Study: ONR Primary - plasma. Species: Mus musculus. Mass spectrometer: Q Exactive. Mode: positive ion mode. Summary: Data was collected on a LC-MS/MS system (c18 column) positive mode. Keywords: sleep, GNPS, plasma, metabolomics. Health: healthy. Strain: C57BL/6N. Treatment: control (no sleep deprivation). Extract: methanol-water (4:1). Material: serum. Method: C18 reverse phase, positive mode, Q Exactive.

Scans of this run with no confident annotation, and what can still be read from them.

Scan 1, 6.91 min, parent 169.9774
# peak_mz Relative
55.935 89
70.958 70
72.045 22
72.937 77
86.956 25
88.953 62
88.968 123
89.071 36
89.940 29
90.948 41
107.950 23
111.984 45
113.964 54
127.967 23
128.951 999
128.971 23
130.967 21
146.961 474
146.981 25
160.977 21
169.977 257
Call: Likely inorganic or metal-containing ion. (p = 0.80)

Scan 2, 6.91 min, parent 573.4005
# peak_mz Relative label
57.070 106 C4H9+
59.050 115 C3H7O+
71.086 338 C5H11+
79.989 44
85.101 226 C6H13+
87.044 114 C4H7O2+
89.060 999
92.915 47
117.092 58 C6H13O2+
121.065 285 C8H9O+
133.086 565
147.080 90 C10H11O+
165.092 74
175.062 50
247.206 89 C17H27O+
291.232 120 C19H31O2+
340.281 52
Call: [M+H]+ of C31H56O9; a weak lead is CCCCCCCCCc1ccc(OCCOCCOCCOCCOCCOCCOCCOCCO)cc1 or something close to it. Likely class: Phenol ethers. (p = 0.53).
Candidates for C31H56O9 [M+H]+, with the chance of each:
0.36 CCCCCCCCCc1ccc(OCCOCCOCCOCCOCCOCCOCCOCCO)cc1
0.04 CCCCCCC(C)(C)c1ccc(OCCOCCOCCOCCOCCOCCOCCOCCO)cc1
0.03 CCCCC(CCCC)c1ccc(OCCOCCOCCOCCOCCOCCOCCOCCO)cc1
0.57 something else

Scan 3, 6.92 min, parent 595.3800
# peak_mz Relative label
59.050 217 C3H7O+
89.060 218
112.060 47
118.072 51
369.152 52 C16H26NaO8+
433.810 57
595.382 999 precursor
Call: [M+Na]+ of C31H56O9; a weak lead is CCCCCCCCCc1ccc(OCCOCCOCCOCCOCCOCCOCCOCCO)cc1 or something close to it. Another ion of the same compound would help confirm this. (p = 0.52)

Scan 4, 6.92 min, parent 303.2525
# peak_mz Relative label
55.055 111 C4H7+
57.034 98 C3H5O+
57.070 999 C4H9+
67.055 229 C5H7+
69.070 344 C5H9+
71.086 926 C5H11+
81.070 463 C6H9+
83.086 183 C6H11+
84.960 140
85.101 533 C6H13+
91.054 108 C7H7+
93.070 112 C7H9+
95.086 780 C7H11+
97.101 191 C7H13+
109.101 416 C8H13+ loss of C9H22O4
111.117 143 C8H15+ loss of C9H20O4
121.101 108 C9H13+ loss of C8H22O4
123.117 185 C9H15+ loss of C8H20O4
131.086 109 C10H11+ loss of C7H24O4
139.112 174 C9H15O+ loss of C8H20O3
211.206 268 C14H27O+ loss of C3H8O3
285.243 607 C17H33O3+ loss of H2O
Call: Ion C17H35O4+, likely [M+H]+ of C17H34O4; structure open. Likely class: Glycerolipids. (p = 1.00)

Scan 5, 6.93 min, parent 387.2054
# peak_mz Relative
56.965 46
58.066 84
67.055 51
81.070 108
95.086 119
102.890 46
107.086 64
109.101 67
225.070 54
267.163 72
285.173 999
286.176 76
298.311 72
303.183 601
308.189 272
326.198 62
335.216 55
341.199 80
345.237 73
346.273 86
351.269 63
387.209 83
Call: Low-mass fragments fit 109.101 C8H13+, 107.086 C8H11+, 95.086 C7H11+, 81.070 C6H9+, 58.066 C3H8N+.

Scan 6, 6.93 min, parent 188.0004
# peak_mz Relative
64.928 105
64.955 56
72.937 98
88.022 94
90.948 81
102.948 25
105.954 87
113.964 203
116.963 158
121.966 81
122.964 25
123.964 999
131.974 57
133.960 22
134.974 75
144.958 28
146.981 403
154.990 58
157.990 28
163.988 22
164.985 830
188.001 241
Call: Likely inorganic or metal-containing ion. (p = 0.80)

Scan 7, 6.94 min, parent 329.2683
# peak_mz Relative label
57.070 528 C4H9+
67.055 491 C5H7+
69.070 501 C5H9+
71.086 493 C5H11+
81.070 843 C6H9+
83.086 528 C6H11+
85.102 262 C6H13+
93.070 316 C7H9+
95.086 999 C7H11+
97.065 219 C6H9O+
97.101 360 C7H13+
107.086 283 C8H11+
109.101 459 C8H13+
119.086 217 C9H11+
121.101 555 C9H13+
123.117 283 C9H15+
135.117 376 C10H15+ loss of C9H22O4
137.133 244 C10H17+ loss of C9H20O4
163.148 233 C12H19+ loss of C7H18O4
171.015 239
264.874 252
268.301 305
Call: [M+H]+ of C19H36O4; probably Nonadecandioic acid, O=C(O)CCCCCCCCCCCCCCCCCC(=O)O or a near isomer. Likely class: Fatty Acyls. (p = 0.73).
Candidates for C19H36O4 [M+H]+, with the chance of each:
0.73 Nonadecandioic acid, O=C(O)CCCCCCCCCCCCCCCCCC(=O)O
0.27 something else

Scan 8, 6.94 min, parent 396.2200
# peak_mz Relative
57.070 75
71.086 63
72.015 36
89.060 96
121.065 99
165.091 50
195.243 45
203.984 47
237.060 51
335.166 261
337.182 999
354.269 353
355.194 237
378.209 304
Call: Neutral losses: H2O to 378.209. Low-mass fragments fit 121.065 C8H9O+, 89.060 C4H9O2+, 71.086 C5H11+, 57.070 C4H9+.
